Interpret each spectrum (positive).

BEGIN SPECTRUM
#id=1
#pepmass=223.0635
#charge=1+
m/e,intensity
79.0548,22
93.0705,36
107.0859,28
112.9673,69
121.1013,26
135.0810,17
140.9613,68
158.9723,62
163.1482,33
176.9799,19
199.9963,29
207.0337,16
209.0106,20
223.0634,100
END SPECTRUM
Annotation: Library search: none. No confident formula. By mass alone: 135.0810 C9H11O+, 107.0859 C8H11+, 93.0705 C7H9+, 79.0548 C6H7+. Retention time: 7.2 min.

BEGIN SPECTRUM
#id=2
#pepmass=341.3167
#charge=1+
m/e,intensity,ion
81.0705,15,C6H9+
95.0860,19,C7H11+
107.0860,6,C8H11+
109.1015,22,C8H13+
119.0858,6,C9H11+
123.1172,7,C9H15+
127.1120,34,C8H15O+
135.1170,19,C10H15+
153.1278,10,C10H17O+
169.1225,21,C10H17O2+
261.2216,14,
279.2320,98,
296.2586,100,C18H34NO2+ (loss of C2H7N)
305.2109,6,
END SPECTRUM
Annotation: Tentative composition C20H41N2O2+. Retention time: 6.1 min.

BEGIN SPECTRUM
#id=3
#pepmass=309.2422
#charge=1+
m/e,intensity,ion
81.0706,34,C6H9+
93.0703,28,C7H9+
95.0861,32,C7H11+
97.1016,30,C7H13+
99.0810,36,C6H11O+
107.0859,24,C8H11+
109.1017,24,C8H13+
125.0964,36,C8H13O+
133.1012,24,
147.1170,24,C11H15+
151.1118,33,C10H15O+
193.1227,38,C12H17O2+
277.2163,100,C18H29O2+ (loss of CH4O)
291.1966,27,
END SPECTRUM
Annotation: A weak lead: FA 18:3;O methyl ester, C19H32O3, [M+H]+. Retention time: 6.4 min.

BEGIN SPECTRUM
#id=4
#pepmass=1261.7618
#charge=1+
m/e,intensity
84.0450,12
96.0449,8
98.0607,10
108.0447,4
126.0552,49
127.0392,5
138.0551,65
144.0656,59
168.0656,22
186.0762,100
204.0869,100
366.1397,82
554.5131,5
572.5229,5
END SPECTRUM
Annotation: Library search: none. No confident formula. By mass alone: 168.0656 C8H10NO3+, 144.0656 C6H10NO3+, 138.0551 C7H8NO2+, 126.0552 C6H8NO2+, 98.0607 C5H8NO+, 96.0449 C5H6NO+, 84.0450 C4H6NO+. Retention time: 7.4 min.

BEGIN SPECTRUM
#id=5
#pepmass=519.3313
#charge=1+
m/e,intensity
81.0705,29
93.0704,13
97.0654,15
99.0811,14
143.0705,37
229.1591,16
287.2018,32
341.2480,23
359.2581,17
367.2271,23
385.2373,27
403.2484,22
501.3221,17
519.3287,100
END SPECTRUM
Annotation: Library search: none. No confident formula. Mass differences fit H2O to 501.3221. By mass alone: 143.0705 C7H11O3+, 99.0811 C6H11O+, 97.0654 C6H9O+, 93.0704 C7H9+, 81.0705 C6H9+. Retention time: 6.6 min.

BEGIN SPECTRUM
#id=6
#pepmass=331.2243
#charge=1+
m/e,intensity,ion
81.0705,7,C6H9+
83.0863,5,C6H11+
85.1017,5,C6H13+
95.0861,11,C7H11+
97.1018,2,C7H13+
109.1013,5,C8H13+
196.8841,2,
239.2373,5,C16H31O+ (loss of C3HNaO2)
303.7477,2,
313.2748,13,
331.2246,100,C19H32NaO3+ (precursor)
END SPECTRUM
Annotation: Tentative composition C19H32NaO3+. This ion alone may not settle the call. Retention time: 7.2 min.

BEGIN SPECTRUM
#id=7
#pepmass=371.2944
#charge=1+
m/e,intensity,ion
81.0705,21,C6H9+
95.0860,20,C7H11+
107.0860,14,C8H11+
109.1016,17,C8H13+
135.1170,21,C10H15+
147.1171,19,C11H15+
149.1328,15,C11H17+
161.1326,22,C12H17+
175.1481,17,C13H19+
215.1795,19,C16H23+
235.1694,14,C15H23O2+
321.2579,14,C24H33+ (loss of CH6O2)
339.2683,15,C24H35O+ (loss of CH4O)
371.2950,100,C25H39O2+ (precursor)
END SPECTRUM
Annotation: Likely Methyl Deoxycholate, COC(=O)CCC(C)C1CCC2C3CCC4CC(O)CCC4(C)C3CC(O)C12C or a close isomer (C25H42O4, [M+H-2H2O]+). Retention time: 6.5 min.
Chance of each structure: Methyl Deoxycholate, COC(=O)CCC(C)C1CCC2C3CCC4CC(O)CCC4(C)C3CC(O)C12C as [M+H-2H2O]+ 0.48; COC(=O)CCC(C)C1CCC2C3C(O)CC4CC(O)CCC4(C)C3CCC12C as [M+H-2H2O]+ 0.06; COC(=O)CCC(C)C1CCC2C3CCC4C=CCCC4(C)C3CC(O)C12C as [M+H-H2O]+ 0.05; COC(=O)CCC(C)C1CCC2C3CCC4CC(O)CCC4(C)C3C(O)CC12C as [M+H-2H2O]+ 0.05; CC(CCC(=O)O)C1(C)CCC2C3C(O)CC4CC(O)CCC4(C)C3CCC21C as [M+H-2H2O]+ 0.03; not listed 0.33

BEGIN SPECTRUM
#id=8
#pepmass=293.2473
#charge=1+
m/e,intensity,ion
81.0705,90,C6H9+
93.0705,15,C7H9+
95.0497,18,C6H7O+
95.0861,100,C7H11+
107.0857,17,C8H11+
109.1016,47,C8H13+
121.1014,16,
123.1171,25,C9H15+
137.1326,16,C10H17+
151.1119,48,C10H15O+
159.1164,14,C12H15+
243.2115,14,C18H27+ (loss of CH6O2)
275.2013,14,
293.2474,27,C19H33O2+ (precursor)
END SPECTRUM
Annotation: A weak lead: FA 18:3 methyl ester, C19H32O2, [M+H]+. Retention time: 6.9 min.

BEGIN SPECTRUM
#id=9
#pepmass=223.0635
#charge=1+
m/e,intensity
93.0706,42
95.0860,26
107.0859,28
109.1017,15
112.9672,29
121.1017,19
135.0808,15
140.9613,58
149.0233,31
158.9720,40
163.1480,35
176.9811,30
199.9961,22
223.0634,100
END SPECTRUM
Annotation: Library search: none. No confident formula. By mass alone: 135.0808 C9H11O+, 107.0859 C8H11+, 95.0860 C7H11+, 93.0706 C7H9+. Retention time: 6.5 min.

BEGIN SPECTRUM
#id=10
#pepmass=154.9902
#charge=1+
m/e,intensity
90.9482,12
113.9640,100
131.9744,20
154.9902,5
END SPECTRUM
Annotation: Likely inorganic or metal-containing ion. Retention time: 7.0 min.

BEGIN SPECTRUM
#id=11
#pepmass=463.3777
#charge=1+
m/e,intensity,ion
81.0706,4,C6H9+
83.0862,8,C6H11+
95.0861,5,C7H11+
97.1017,7,C7H13+
109.1016,4,
149.0961,7,C10H13O+
163.1117,7,C11H15O+
165.0911,100,C10H13O2+
177.0911,7,C11H13O2+
191.1066,6,C12H15O2+
203.1064,6,C13H15O2+
205.1224,14,C13H17O2+
345.2784,3,
427.3575,28,C29H47O2+ (loss of 2 H2O)
END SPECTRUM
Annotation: Tentatively Cc1c(C)c2c(c(C)c1O)CCC(C)(CCCC(C)CCCC(C)(O)CCCC(C)(C)O)O2 or a related isomer (C29H50O4, [M+H]+). Class: Prenol lipids. Retention time: 7.5 min.
Chance of each structure for C29H50O4 [M+H]+: Cc1c(C)c2c(c(C)c1O)CCC(C)(CCCC(C)CCCC(C)(O)CCCC(C)(C)O)O2 0.15; Cc1c(C)c2c(c(C)c1O)CCC(C)(CCCC(C)CC(O)CC(C)CCCC(C)(C)O)O2 0.05; not listed 0.80

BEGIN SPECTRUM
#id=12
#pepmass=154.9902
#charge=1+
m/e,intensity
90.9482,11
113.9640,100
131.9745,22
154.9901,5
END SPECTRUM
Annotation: Likely inorganic or metal-containing ion. Retention time: 6.5 min.

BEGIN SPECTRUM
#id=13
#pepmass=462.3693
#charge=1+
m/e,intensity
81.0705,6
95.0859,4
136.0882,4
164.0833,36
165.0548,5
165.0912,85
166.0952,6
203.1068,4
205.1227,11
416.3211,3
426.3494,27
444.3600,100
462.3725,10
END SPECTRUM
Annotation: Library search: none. Formula candidates: C27H48N3O3+ 0.79. Top candidate: [M+H]+ of C27H47N3O3. Under C27H48N3O3+: peaks explained: 444.3600 C27H46N3O2+, 426.3494 C27H44N3O+, 205.1227 C13H17O2+, 165.0912 C10H13O2+, 165.0548 C9H9O3+, 81.0705 C6H9+. Mass differences fit H2O to 444.3600, 2 H2O to 426.3494. Retention time: 7.4 min.

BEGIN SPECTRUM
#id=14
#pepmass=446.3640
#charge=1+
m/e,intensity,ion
83.0862,1,
95.0860,1,
136.0756,7,C8H10NO+
149.0965,3,C10H13O+
165.0911,13,C10H13O2+
166.0948,7,
178.0867,1,
180.0654,2,C9H10NO3+
191.1058,1,
400.3577,33,C27H46NO+ (loss of CH2O2)
410.3445,3,
428.3540,28,C28H46NO2+ (loss of H2O)
446.3633,100,C28H48NO3+ (precursor)
END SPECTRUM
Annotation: Tentative composition C28H48NO3+. A better scan would help confirm this. Retention time: 7.6 min.

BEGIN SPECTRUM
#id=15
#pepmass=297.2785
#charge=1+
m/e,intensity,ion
81.0705,61,C6H9+
83.0861,60,C6H11+
93.0704,34,C7H9+
95.0860,69,C7H11+
97.1017,63,C7H13+
107.0859,42,C8H11+
109.1016,43,C8H13+
111.1172,33,C8H15+
121.1015,71,
135.1169,77,C10H15+
149.1326,56,C11H17+
163.1482,33,C12H19+
247.2421,100,C18H31+ (loss of CH6O2)
265.2527,68,C18H33O+ (loss of CH4O)
END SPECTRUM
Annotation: Ion C19H37O2+, likely [M+H]+ of C19H36O2; structure open. Retention time: 7.5 min.

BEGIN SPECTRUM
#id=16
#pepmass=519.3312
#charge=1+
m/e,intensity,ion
81.0707,15,C6H9+
93.0705,14,C7H9+
95.0861,21,C7H11+
99.0810,15,C6H11O+
143.0704,12,C7H11O3+
185.1327,9,C14H17+
297.1690,15,
339.2319,14,C23H31O2+
357.2398,9,
385.2362,16,
403.2469,14,
483.3116,20,C30H43O5+ (loss of 2 H2O)
501.3221,29,C30H45O6+ (loss of H2O)
519.3336,100,C30H47O7+ (precursor)
END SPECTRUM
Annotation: Ion C30H47O7+, likely [M+H]+ of C30H46O7; structure open. Retention time: 6.1 min.
Chance of each structure for C30H46O7 [M+H]+: CC(CCC(=O)OCCCCC(O)CO)C1CCC2C3CC(=O)C4CC(=O)CCC4(C)C3CC(=O)C12C (in silico) 0.14; Saponaceolide A, C=C1CCC(CCC2CCC3(OC2)OC2(O)CCC3(C)OC2(C)C)C(C)(C)C1CC=C1C(=O)OCC1O 0.10; not listed 0.76

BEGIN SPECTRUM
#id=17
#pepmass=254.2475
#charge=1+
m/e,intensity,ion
81.0705,22,C6H9+
83.0862,42,C6H11+
95.0860,22,C7H11+
97.1017,37,C7H13+
100.0762,16,C5H10NO+
109.1016,17,C8H13+
111.1172,13,C8H15+
114.0917,17,C6H12NO+
121.1015,20,
135.1170,27,C10H15+
149.1326,20,
219.2109,43,C16H27+ (loss of H2O + NH3)
237.2213,35,C16H29O+ (loss of NH3)
254.2479,100,C16H32NO+ (precursor)
END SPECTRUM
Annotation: Ion C16H32NO+, likely [M+H]+ of C16H31NO; structure open. Retention time: 6.7 min.

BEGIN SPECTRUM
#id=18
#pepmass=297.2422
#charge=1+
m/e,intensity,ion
79.0548,35,C6H7+
81.0706,100,C6H9+
83.0862,57,C6H11+
93.0704,56,C7H9+
95.0861,97,C7H11+
97.1017,46,C7H13+
107.0860,62,C8H11+
109.1016,56,C8H13+
121.1015,96,
135.1170,86,C10H15+
233.2265,98,C17H29+ (loss of CH2O2 + H2O)
243.2110,36,C18H27+ (loss of 3 H2O)
261.2213,52,C18H29O+ (loss of 2 H2O)
279.2318,89,C18H31O2+ (loss of H2O)
END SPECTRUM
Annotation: Composition C18H33O3+; not identified further. Retention time: 6.7 min.

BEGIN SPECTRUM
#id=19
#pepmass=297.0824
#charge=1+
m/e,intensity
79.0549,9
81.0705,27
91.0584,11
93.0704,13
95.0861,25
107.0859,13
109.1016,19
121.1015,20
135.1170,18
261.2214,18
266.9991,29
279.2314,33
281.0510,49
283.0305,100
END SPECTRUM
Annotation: Likely metal adduct ion. Retention time: 5.9 min.

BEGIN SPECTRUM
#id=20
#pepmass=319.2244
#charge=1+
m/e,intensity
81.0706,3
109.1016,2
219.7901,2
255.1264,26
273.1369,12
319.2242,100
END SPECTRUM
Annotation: Composition C18H32NaO3+; not identified further. This ion alone may not settle the call. Retention time: 6.7 min.

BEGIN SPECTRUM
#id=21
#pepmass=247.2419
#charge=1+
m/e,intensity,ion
79.0551,7,C6H7+
81.0706,16,C6H9+
93.0705,17,C7H9+
95.0860,14,C7H11+
107.0860,17,C8H11+
109.1016,11,C8H13+
121.1016,31,
123.1171,5,C9H15+
124.0872,75,
135.1170,35,C10H15+
149.1326,23,C11H17+ (loss of C7H14)
163.1483,12,C12H19+ (loss of C6H12)
177.1639,6,C13H21+ (loss of C5H10)
247.2422,100,C18H31+ (precursor)
END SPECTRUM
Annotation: Composition C18H31+; not identified further. Retention time: 7.5 min.
Chance of each structure: octadeca-7,9,12-trien-6-ol, CCCCCC=CCC=CC=CC(O)CCCCC as [M+H-H2O]+ 0.16; octadeca-9,12,15-trien-8-ol, CCC=CCC=CCC=CC(O)CCCCCCC as [M+H-H2O]+ 0.08; octadeca-3,6,9,12-tetraene, CCC=CCC=CCC=CCC=CCCCCC as [M+H]+ 0.06; not listed 0.70

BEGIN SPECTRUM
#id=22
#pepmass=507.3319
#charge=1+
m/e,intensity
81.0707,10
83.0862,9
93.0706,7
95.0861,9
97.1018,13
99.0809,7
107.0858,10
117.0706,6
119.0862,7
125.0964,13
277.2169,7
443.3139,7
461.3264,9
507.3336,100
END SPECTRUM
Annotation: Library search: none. No confident formula. By mass alone: 125.0964 C8H13O+, 119.0862 C9H11+, 117.0706 C9H9+, 107.0858 C8H11+, 99.0809 C6H11O+, 97.1018 C7H13+, 95.0861 C7H11+, 93.0706 C7H9+, 83.0862 C6H11+. Retention time: 5.9 min.

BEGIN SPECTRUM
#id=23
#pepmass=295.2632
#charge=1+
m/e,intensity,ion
81.0706,75,C6H9+
83.0862,55,C6H11+
93.0704,30,C7H9+
95.0861,73,C7H11+
97.1017,73,C7H13+
109.1016,58,C8H13+
121.1016,34,
133.1013,45,
135.1170,31,C10H15+
147.1168,34,C11H15+
149.1326,33,C11H17+
161.1326,34,C12H17+
245.2267,100,C18H29+ (loss of CH6O2)
263.2372,73,C18H31O+ (loss of CH4O)
END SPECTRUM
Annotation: Ion C19H35O2+, likely [M+H]+ of C19H34O2; structure open. Retention time: 7.2 min.

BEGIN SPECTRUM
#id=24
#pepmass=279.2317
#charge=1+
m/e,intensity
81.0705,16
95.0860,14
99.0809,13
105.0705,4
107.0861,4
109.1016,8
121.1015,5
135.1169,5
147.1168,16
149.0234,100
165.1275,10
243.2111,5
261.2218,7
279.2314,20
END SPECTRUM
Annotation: Composition C18H31O2+; not identified further. A better scan would help confirm this. Much of the strong signal is not assigned to this ion. Retention time: 6.5 min.

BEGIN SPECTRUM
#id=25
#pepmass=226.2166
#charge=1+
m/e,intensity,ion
83.0861,37,C6H11+
95.0861,32,C7H11+
97.1017,39,C7H13+
109.1015,27,C8H13+
111.0810,21,C7H11O+
111.1172,23,C8H15+
114.0917,18,C6H12NO+
121.1014,28,
135.1170,36,
161.9453,22,
161.9697,30,
191.1794,73,C14H23+ (loss of H2O + NH3)
209.1899,47,C14H25O+ (loss of NH3)
226.2167,100,C14H28NO+ (precursor)
END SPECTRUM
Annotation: A weak lead: FA 14:1 amide, C14H27NO, [M+H]+. Retention time: 6.1 min.

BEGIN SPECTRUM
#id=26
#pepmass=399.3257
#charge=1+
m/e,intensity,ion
81.0706,28,C6H9+
95.0861,36,C7H11+
107.0861,19,C8H11+
109.1015,18,C8H13+
121.1014,17,
135.1172,25,C10H15+
147.1168,31,C11H15+
149.1329,17,C11H17+
161.1324,29,C12H17+
175.1487,21,C13H19+
189.1641,23,C14H21+
215.1794,19,C16H23+
257.2271,28,C19H29+
399.3267,100,C27H43O2+ (precursor)
END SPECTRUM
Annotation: Ion C27H43O2+, likely [M+H-2H2O]+ of C27H46O4; structure open. Class: Steroids and steroid derivatives. Retention time: 6.0 min.
Chance of each structure: 3beta,7beta-Dihydroxy-5beta-cholestan-26-oic acid, CC(CCCC(C)C1CCC2C3C(O)CC4CC(O)CCC4(C)C3CCC12C)C(=O)O as [M+H-2H2O]+ 0.21; 3-hydroxy-5-cholestenoic acid, CC(CCCC(C)C1CCC2C3CC=C4CC(O)CCC4(C)C3CCC12C)C(=O)O as [M+H-H2O]+ 0.20; not listed 0.59

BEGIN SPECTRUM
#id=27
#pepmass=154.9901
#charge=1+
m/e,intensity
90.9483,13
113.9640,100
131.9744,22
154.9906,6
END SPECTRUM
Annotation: Likely inorganic or metal-containing ion. Retention time: 7.4 min.

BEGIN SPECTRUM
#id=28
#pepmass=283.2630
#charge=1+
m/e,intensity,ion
81.0705,85,C6H9+
83.0861,91,C6H11+
85.1018,56,C6H13+
95.0860,90,C7H11+
97.1016,87,C7H13+
107.0859,57,C8H11+
109.1015,56,C8H13+
121.1014,79,
135.1169,91,C10H15+
149.1326,80,C11H17+
163.1481,53,
242.2478,100,
247.2420,98,C18H31+ (loss of 2 H2O)
265.2526,57,C18H33O+ (loss of H2O)
END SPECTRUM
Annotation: Composition C18H35O2+; not identified further. Retention time: 6.7 min.

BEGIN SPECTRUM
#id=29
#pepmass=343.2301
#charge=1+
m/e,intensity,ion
81.0705,38,C6H9+
87.0269,33,C4H7S+
93.0704,41,C7H9+
95.0862,32,C7H11+
97.0111,31,C5H5S+
107.0860,31,C8H11+
121.1016,26,
157.1042,25,C9H17S+
183.1201,68,C11H19S+
291.2323,34,C19H31O2+ (loss of H4OS)
293.1927,100,
311.2035,46,
325.2198,94,C19H33O2S+ (loss of H2O)
343.2281,39,C19H35O3S+ (precursor)
END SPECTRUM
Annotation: Tentative composition C19H35O3S+. Retention time: 6.2 min.

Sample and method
Species: Mus musculus
Mass spectrometer: Q Exactive
Material: feces
Treatment: iron-supplemented diet (0.6% Fe)
Health: healthy
Extract: methanol-water (4:1)
Time: day 61
Method: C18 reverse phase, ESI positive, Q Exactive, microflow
Project: 09182020 Mouse diet study microflow
Accession: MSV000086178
